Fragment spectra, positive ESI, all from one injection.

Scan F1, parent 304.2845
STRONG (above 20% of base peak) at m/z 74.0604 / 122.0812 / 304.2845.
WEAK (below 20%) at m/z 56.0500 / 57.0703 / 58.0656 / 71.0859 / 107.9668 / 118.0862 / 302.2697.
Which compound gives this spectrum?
C17H38NO3+; most likely C17H37NO3 as [M+H]+. No structure assigned. Elutes at 1737 s.
Assigned peaks: 304.2845 = C17H38NO3+ precursor; 122.0812 = C4H12NO3+; 118.0862 = C5H12NO2+; 74.0604 = C3H8NO+; 71.0859 = C5H11+; 58.0656 = C3H8N+; 57.0703 = C4H9+; 56.0500 = C3H6N+
Possible structures for C17H37NO3 [M+H]+ (probability): N,N-bis(2-hydroxyethyl)tridecan-1-amine oxide, CCCCCCCCCCCCC[N+]([O-])(CCO)CCO, p=0.51; CCCCCCCCCCCC(C)[N+]([O-])(CCO)CCO (in silico), p=0.03; other, p=0.46

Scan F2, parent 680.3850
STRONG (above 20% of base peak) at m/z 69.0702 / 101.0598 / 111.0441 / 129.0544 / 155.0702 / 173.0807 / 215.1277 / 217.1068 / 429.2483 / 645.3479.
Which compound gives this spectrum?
Tentative composition C32H58NO14+. Elutes at 1739 s.
Assigned peaks: 645.3479 = C32H53O13+; 429.2483 = C22H37O8+; 217.1068 = C10H17O5+; 215.1277 = C11H19O4+; 173.0807 = C8H13O4+; 155.0702 = C8H11O3+; 129.0544 = C6H9O3+; 111.0441 = C6H7O2+; 101.0598 = C5H9O2+; 69.0702 = C5H9+

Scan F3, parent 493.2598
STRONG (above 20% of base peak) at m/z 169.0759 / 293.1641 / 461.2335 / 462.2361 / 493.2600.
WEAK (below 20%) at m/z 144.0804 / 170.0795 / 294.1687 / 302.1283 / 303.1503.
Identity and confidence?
Tentative composition C31H33N4O2+. Elutes at 1740 s.
Assigned peaks: 493.2600 = C31H33N4O2+ precursor; 461.2335 = C30H29N4O+; 303.1503 = C20H19N2O+; 302.1283 = C19H16N3O+; 293.1641 = C19H21N2O+; 169.0759 = C11H9N2+; 144.0804 = C10H10N+

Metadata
Organism or sample type: Mitragyna speciosa
Acquired on: Q Exactive Plus
Run details: method: positive mode, Q Exactive Plus; material: leaf; strain: red vein
Project: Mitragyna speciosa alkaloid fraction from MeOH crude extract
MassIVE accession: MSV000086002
